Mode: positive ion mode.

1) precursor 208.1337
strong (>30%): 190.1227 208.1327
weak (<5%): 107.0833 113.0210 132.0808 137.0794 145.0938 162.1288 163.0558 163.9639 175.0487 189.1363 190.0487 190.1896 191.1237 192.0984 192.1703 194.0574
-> Best ion formula, uncertain: C12H18NO2+. It comes off at 2.2 min.
Annotated peaks: 132.0808 C9H10N+ (loss of C3H8O2); 162.1288 C11H16N+ (loss of CH2O2); 190.1227 C12H16NO+ (loss of H2O); 208.1327 precursor

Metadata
Source given for the study: environmental samples
Instrument: maXis
This injection: setting: semi-arid steppe facility; material: soil swab near human cadaver; method: reverse phase C18, positive ESI, maXis II; treatment: cadaver decomposition
Project: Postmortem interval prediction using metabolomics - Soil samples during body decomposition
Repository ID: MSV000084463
